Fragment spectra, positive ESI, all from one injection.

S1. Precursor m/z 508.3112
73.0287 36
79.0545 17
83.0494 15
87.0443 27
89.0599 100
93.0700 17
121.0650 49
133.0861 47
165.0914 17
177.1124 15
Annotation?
Likely formula C24H42O10 ([M+NH4]+, ion C24H46NO10+). Confidence 0.88. Retention time: 248 s.
Peak assignments: 165.0914 C10H13O2+; 121.0650 C8H9O+; 93.0700 C7H9+; 89.0599 C4H9O2+; 87.0443 C4H7O2+; 83.0494 C5H7O+; 79.0545 C6H7+; 73.0287 C3H5O2+

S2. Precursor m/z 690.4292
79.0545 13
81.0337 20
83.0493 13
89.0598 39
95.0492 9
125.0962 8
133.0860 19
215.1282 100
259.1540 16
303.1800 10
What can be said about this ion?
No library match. Formula candidates: C35H61N3NaO9+, score 0.49. Low-mass fragments fit 125.0962 C8H13O+, 95.0492 C6H7O+, 89.0598 C4H9O2+, 83.0493 C5H7O+, 81.0337 C5H5O+, 79.0545 C6H7+. Often a marker: 89.0598 (polyethylene glycol unit); isomers are possible. Retention time: 249 s.

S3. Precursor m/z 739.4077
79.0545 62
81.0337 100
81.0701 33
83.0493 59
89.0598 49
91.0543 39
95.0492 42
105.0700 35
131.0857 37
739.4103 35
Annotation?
Likely formula C33H64O16 ([M+Na]+, ion C33H64NaO16+). This ion alone may not settle the call. Confidence 0.75. Retention time: 250 s.
Peak assignments: 739.4103 C33H64NaO16+ precursor; 131.0857 C10H11+; 105.0700 C8H9+; 95.0492 C6H7O+; 91.0543 C7H7+; 89.0598 C4H9O2+; 83.0493 C5H7O+; 81.0701 C6H9+; 81.0337 C5H5O+; 79.0545 C6H7+

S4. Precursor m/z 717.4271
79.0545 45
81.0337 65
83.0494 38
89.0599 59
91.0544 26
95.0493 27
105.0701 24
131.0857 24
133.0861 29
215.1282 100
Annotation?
Tentative composition C33H65O16+. This ion alone may not settle the call. Confidence 0.58. Retention time: 251 s.
Peak assignments: 215.1282 C11H19O4+; 131.0857 C10H11+; 105.0701 C8H9+; 95.0493 C6H7O+; 91.0544 C7H7+; 89.0599 C4H9O2+; 83.0494 C5H7O+; 81.0337 C5H5O+; 79.0545 C6H7+

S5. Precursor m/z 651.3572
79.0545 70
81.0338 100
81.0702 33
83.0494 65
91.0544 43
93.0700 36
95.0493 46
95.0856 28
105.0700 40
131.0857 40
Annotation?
Likely formula C29H56O14 ([M+Na]+, ion C29H56NaO14+). This ion alone may not settle the call. Confidence 0.72. Retention time: 248 s.
Peak assignments: 131.0857 C10H11+; 105.0700 C8H9+; 95.0856 C7H11+; 95.0493 C6H7O+; 93.0700 C7H9+; 91.0544 C7H7+; 83.0494 C5H7O+; 81.0702 C6H9+; 81.0338 C5H5O+; 79.0545 C6H7+

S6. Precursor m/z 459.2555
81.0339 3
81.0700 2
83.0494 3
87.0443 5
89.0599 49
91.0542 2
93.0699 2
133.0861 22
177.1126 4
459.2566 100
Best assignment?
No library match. Formula candidates: C21H40NaO9+, score 0.11. Low-mass fragments fit 91.0542 C7H7+, 89.0599 C4H9O2+, 87.0443 C4H7O2+, 83.0494 C5H7O+, 81.0339 C5H5O+. Often a marker: 89.0599 (polyethylene glycol unit); isomers are possible. Retention time: 248 s.

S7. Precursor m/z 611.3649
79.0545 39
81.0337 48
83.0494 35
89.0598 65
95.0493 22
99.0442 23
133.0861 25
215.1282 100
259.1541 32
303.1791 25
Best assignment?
Tentative composition C29H55O13+. This ion alone may not settle the call. Confidence 0.88. Retention time: 246 s.
Peak assignments: 259.1541 C13H23O5+; 215.1282 C11H19O4+; 99.0442 C5H7O2+; 95.0493 C6H7O+; 89.0598 C4H9O2+; 83.0494 C5H7O+; 81.0337 C5H5O+; 79.0545 C6H7+

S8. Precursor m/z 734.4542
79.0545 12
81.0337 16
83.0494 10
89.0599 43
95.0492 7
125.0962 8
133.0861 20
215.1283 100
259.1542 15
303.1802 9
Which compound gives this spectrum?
Likely formula C33H64O16 ([M+NH4]+, ion C33H68NO16+). A better scan would help confirm this. Confidence 0.77. Retention time: 250 s.
Peak assignments: 303.1802 C15H27O6+; 259.1542 C13H23O5+; 215.1283 C11H19O4+; 125.0962 C8H13O+; 95.0492 C6H7O+; 89.0599 C4H9O2+; 83.0494 C5H7O+; 81.0337 C5H5O+; 79.0545 C6H7+

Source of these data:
Species: Homo sapiens
Mass spectrometer: Q Exactive
Swab type: S1
Extract: 50% methanol
Material: feces
Method: C18 RP-UHPLC Q Exactive positive
Dataset: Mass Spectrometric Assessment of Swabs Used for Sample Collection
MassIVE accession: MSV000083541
